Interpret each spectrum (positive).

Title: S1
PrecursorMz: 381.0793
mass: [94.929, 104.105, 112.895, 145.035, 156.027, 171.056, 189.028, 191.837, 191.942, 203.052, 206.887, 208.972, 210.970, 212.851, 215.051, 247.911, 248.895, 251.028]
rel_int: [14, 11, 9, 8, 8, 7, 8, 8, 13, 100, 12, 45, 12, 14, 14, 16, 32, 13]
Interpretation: Reads as inorganic or metal-containing ion. A better scan would help confirm this. Confidence 0.77. Observed at 16 s.

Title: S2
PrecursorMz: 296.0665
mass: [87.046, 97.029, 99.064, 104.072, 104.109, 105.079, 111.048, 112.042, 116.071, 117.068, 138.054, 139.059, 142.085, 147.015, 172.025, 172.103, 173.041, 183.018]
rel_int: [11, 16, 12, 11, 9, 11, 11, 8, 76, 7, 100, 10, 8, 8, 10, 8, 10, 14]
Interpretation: Ion formula probably C8H20KNO6P+. A better scan would help confirm this. Observed at 17 s.

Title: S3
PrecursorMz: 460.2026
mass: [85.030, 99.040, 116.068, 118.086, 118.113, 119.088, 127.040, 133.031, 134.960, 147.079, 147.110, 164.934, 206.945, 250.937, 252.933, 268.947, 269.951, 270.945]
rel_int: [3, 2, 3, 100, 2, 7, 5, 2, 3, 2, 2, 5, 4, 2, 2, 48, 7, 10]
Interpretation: Ion formula probably C17H34NO13+. A better scan would help confirm this. Confidence 0.81. Observed at 22 s.

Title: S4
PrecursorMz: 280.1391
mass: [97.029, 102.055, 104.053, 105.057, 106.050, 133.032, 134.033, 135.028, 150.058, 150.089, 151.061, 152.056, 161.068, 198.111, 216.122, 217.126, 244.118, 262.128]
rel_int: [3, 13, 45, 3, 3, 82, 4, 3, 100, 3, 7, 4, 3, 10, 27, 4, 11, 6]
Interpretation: Ion formula probably C11H22NO7+. Much of the strong signal is not assigned to this ion. Observed at 23 s.

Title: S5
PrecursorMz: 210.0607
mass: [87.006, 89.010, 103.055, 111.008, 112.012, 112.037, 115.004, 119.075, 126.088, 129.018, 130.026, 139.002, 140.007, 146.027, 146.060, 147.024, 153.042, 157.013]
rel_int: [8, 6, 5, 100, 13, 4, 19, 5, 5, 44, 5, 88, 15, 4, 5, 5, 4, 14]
ion: [null, null, null, "C5H3O3+", null, null, null, null, null, "C5H5O4+", null, null, null, null, null, null, null, "C6H5O5+"]
Interpretation: Likely Citric acid, O=C(O)CC(O)(CC(=O)O)C(=O)O (C6H8O7, [M+NH4]+). Likely class: Carboxylic acids and derivatives. Confidence 0.78. Observed at 25 s.
Structure candidates for C6H8O7 [M+NH4]+, most likely first: Citric acid, O=C(O)CC(O)(CC(=O)O)C(=O)O (78%); none of these (22%)

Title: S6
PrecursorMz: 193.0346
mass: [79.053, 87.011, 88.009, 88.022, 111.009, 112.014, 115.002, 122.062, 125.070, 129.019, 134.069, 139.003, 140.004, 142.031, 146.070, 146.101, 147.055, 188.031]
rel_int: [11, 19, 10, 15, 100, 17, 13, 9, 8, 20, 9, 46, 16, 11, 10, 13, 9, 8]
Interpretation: The ion is C6H9O7+. A better scan would help confirm this. Observed at 28 s.

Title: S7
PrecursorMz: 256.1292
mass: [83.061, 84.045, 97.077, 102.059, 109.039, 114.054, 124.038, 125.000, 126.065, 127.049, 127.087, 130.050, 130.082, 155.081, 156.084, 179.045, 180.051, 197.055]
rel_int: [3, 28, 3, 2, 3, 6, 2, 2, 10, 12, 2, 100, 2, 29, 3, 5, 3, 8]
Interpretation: Tentative formulas, best first: C11H18N3O4+ (72% of fragment height). If right, neutral C11H17N3O4, [M+H]+. Under C11H18N3O4+: fragments: 197.055 C8H9N2O4+, 179.045 C8H7N2O3+, 155.081 C7H11N2O2+, 130.050 C5H8NO3+, 127.049 C5H7N2O2+, 114.054 C5H8NO2+, 84.045 C4H6NO+. Observed at 29 s.

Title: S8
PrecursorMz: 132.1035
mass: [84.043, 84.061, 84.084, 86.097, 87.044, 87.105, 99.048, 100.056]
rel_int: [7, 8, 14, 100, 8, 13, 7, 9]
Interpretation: Losses from the precursor: CH2O2 to 86.097. Small ions: 87.044 C4H7O2+. Observed at 29 s.

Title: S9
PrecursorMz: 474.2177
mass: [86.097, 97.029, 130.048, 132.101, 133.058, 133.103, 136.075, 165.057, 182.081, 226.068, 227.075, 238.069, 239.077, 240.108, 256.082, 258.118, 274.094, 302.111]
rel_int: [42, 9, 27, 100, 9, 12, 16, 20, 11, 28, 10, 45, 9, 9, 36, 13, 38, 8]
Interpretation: Small ions: 97.029 C5H5O2+. Observed at 32 s.

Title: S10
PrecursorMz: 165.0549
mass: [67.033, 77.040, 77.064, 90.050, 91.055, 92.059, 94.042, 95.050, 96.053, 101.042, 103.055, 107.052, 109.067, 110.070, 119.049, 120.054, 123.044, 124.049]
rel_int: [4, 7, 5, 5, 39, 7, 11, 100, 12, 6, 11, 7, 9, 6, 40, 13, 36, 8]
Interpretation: The ion is C9H9O3+. A better scan would help confirm this. Observed at 32 s.

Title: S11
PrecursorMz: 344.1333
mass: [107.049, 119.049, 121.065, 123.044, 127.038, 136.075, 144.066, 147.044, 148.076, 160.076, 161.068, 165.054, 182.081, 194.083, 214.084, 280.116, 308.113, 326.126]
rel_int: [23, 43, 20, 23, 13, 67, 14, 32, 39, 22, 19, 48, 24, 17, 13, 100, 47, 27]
ion: ["C7H7O+", "C8H7O+", "C8H9O+", "C7H7O2+", "C6H7O3+", "C8H10NO+", "C6H10NO3+", "C9H7O2+", "C9H10NO+", "C10H10NO+", null, "C9H9O3+", "C9H12NO3+", null, "C10H14O5+•", null, "C15H18NO6+", null]
Interpretation: [M+H]+ of C15H21NO8; probably N-Fructosyl tyrosine, O=C(O)C(Cc1ccc(O)cc1)NCC1(O)OC(CO)C(O)C1O or a near isomer. Likely class: Carboxylic acids and derivatives. Confidence 0.79. Observed at 40 s.
Structure candidates for C15H21NO8 [M+H]+, most likely first: N-(1-deoxy-fructopyranos-1-yl)-tyrosine betaine, O=C(O)C(Cc1ccc(O)cc1)NCC1(O)OCC(O)C(O)C1O (16%); N-Fructosyl tyrosine, O=C(O)C(Cc1ccc(O)cc1)NCC1(O)OC(CO)C(O)C1O (16%); O=C(O)C(Cc1ccc(O)cc1)NCC(=O)C(O)C(O)C(O)CO (4%); none of these (64%)

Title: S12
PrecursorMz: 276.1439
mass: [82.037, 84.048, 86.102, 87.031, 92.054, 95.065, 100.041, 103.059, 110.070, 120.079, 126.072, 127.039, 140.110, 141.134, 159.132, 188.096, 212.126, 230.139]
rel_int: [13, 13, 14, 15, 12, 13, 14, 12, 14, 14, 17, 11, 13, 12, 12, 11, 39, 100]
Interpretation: Ion formula probably C12H22NO6+. Observed at 41 s.

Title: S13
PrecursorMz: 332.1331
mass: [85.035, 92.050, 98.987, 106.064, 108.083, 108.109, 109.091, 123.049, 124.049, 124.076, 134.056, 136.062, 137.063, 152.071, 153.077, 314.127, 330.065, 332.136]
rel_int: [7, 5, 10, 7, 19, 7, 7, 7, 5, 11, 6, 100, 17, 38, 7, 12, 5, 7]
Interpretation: The ion is C14H22NO8+. A better scan would help confirm this. Much of the strong signal is not assigned to this ion. Observed at 45 s.

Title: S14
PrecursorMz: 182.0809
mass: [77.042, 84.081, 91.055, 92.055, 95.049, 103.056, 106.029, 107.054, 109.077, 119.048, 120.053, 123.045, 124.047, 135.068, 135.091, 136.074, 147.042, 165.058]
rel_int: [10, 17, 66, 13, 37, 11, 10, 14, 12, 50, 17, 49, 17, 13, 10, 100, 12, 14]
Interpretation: The ion is C9H12NO3+. A better scan would help confirm this. Observed at 46 s.

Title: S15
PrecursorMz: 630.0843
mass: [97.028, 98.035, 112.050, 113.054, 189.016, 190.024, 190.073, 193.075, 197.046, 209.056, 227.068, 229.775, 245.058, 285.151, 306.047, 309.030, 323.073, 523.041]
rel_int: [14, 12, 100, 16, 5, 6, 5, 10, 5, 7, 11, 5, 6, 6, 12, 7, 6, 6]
ion: ["C5H5O2+", "C3H4N3O+", "C4H6N3O+", null, null, null, null, null, null, null, null, null, null, null, null, null, null, null]
Interpretation: C18H26N5O16P2+; most likely C18H25N5O16P2 as [M+H]+. No structure assigned. Likely class: Pyrimidine nucleotides. Confidence 0.79. Observed at 48 s.
Structure candidates for C18H25N5O16P2 [M+H]+, most likely first: Nc1ccn(C2OC(COP(=O)(O)OP(=O)(O)OCC3OC(n4ccc(=O)[nH]c4=O)C(O)C3O)C(O)C2O)c(=O)n1 (39%); Nc1ccn(C2OC(COP(=O)(O)O)C(OP(=O)(O)OCC3OC(n4ccc(=O)[nH]c4=O)C(O)C3O)C2O)c(=O)n1 (8%); Nc1ccn(C2OC(COP(=O)(O)O)C(O)C2OP(=O)(O)OCC2OC(n3ccc(=O)[nH]c3=O)C(O)C2O)c(=O)n1 (6%); Nc1ccn(C2OC(COP(=O)(O)OC3C(COP(=O)(O)O)OC(n4ccc(=O)[nH]c4=O)C3O)C(O)C2O)c(=O)n1 (5%); Nc1ccn(C2OC(COP(=O)(O)OC3C(O)C(COP(=O)(O)O)OC3n3ccc(=O)[nH]c3=O)C(O)C2O)c(=O)n1 (3%); none of these (39%)

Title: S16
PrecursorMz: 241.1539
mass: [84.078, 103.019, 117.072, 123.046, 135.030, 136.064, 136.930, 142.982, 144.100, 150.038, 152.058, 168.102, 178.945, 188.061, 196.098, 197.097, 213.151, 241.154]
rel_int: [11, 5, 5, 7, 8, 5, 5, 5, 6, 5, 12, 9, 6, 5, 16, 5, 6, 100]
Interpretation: Ion formula probably C12H21N2O3+. A better scan would help confirm this. Observed at 58 s.

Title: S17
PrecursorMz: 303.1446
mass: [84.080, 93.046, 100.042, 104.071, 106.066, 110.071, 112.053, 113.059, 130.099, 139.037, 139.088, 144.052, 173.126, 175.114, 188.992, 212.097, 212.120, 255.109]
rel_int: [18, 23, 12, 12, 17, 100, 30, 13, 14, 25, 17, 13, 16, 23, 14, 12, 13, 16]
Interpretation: Small ions: 104.071 C4H10NO2+, 84.080 C5H10N+. Tentative formulas, best first: C15H19N4O3+ (46% of fragment height). Observed at 60 s.

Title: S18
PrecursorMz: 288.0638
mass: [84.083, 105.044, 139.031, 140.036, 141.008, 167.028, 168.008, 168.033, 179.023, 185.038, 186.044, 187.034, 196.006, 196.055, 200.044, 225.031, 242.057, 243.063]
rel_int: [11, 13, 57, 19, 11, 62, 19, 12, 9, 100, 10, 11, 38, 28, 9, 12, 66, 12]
ion: [null, "C6H5N2+", null, null, null, "C7H7N2OS+", null, null, null, "C7H9N2O2S+", null, "C6H7N2O5+", "C8H6NO3S+", "C8H10N3OS+", "C10H6N3O2+", "C9H9N2O3S+", null, null]
Interpretation: Ion formula probably C10H14N3O5S+. Likely class: Carboxylic acids and derivatives. Confidence 0.51. Observed at 60 s.
Structure candidates for C10H13N3O5S [M+H]+, most likely first: NC(CCc1nc(C(=O)NCC(=O)O)cs1)C(=O)O (19%); none of these (81%)

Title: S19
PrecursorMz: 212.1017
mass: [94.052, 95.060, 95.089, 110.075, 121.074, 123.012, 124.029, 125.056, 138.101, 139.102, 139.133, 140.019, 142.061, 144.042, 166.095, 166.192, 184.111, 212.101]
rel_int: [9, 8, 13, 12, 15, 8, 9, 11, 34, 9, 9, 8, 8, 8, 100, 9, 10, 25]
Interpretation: The ion is C9H14N3O3+. A better scan would help confirm this. Observed at 61 s.

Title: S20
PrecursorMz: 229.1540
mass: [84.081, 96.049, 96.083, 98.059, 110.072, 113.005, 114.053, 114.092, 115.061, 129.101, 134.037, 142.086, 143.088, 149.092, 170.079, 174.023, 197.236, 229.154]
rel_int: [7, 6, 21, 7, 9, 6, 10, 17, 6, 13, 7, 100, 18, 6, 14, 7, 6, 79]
ion: ["C5H10N+", null, null, "C5H8NO+", null, null, null, null, null, null, null, "C7H12NO2+", null, "C5H13N2O3+", null, null, null, "precursor"]
Interpretation: Ion formula probably C11H21N2O3+. Confidence 0.55. Observed at 63 s.

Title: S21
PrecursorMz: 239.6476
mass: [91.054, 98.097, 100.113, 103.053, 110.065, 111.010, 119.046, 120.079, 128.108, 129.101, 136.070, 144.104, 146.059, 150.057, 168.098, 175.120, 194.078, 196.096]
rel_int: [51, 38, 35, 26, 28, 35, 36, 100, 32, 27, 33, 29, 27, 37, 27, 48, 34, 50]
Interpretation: Unknown. Observed at 66 s.

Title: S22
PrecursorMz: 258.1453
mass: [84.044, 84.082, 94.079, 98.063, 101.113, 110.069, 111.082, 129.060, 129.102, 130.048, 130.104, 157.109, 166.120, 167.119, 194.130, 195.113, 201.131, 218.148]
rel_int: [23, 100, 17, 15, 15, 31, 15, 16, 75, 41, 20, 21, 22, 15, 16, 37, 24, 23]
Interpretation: Ion formula probably C11H20N3O4+. Observed at 67 s.

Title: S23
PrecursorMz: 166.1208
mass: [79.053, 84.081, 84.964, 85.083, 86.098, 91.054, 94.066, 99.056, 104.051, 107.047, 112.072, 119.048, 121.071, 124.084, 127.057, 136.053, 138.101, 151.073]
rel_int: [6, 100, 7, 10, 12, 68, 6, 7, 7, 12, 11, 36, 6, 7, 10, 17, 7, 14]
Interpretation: Losses from the precursor: C3H9N to 107.047. Small ions: 94.066 C6H8N+, 91.054 C7H7+, 84.081 C5H10N+. Observed at 68 s.

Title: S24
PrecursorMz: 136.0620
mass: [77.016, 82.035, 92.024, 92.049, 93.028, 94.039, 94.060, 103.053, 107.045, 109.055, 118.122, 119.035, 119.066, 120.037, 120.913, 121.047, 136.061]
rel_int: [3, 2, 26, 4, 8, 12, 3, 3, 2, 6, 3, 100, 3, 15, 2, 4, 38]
ion: [null, null, "C4H2N3+", null, null, "C4H4N3+", null, null, null, null, null, "C5H3N4+", null, null, null, null, "precursor"]
Interpretation: The ion is C5H6N5+. A better scan would help confirm this. Confidence 0.98. Observed at 68 s.

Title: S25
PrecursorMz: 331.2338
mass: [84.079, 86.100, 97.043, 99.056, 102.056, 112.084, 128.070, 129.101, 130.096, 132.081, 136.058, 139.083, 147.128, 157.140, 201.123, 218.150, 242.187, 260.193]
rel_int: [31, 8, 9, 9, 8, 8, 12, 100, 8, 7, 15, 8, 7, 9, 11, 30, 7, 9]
ion: [null, null, null, "C4H7N2O+", null, null, "C6H10NO2+", null, "C5H12N3O+", "C9H10N+", null, null, null, null, "C9H17N2O3+", "C9H20N3O3+", null, null]
Interpretation: Ion formula probably C15H31N4O4+. Confidence 0.85. Observed at 69 s.
Structure candidates for C15H30N4O4 [M+H]+, most likely first: Leu-Lys-Ala, CC(C)CC(N)C(=O)NC(CCCCN)C(=O)NC(C)C(=O)O (14%); Lys-Leu-Ala, CC(C)CC(NC(=O)C(N)CCCCN)C(=O)NC(C)C(=O)O (6%); Lys-Ile-Ala, CCC(C)C(NC(=O)C(N)CCCCN)C(=O)NC(C)C(=O)O (6%); Ile-Lys-Ala, CCC(C)C(N)C(=O)NC(CCCCN)C(=O)NC(C)C(=O)O (5%); COC(=O)CNC(=O)C(CCCCN)NC(=O)C(N)CC(C)C (in silico) (4%); none of these (65%)

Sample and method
Source: Solanum tuberosum
Mass spectrometer: maXis Impact
Preparation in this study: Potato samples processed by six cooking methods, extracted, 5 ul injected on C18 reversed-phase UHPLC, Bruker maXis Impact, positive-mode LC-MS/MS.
Strain: Russet Burbank
Treatment: Steamed
Method: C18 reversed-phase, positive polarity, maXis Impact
Material: potato tuber
Flesh color: White
Data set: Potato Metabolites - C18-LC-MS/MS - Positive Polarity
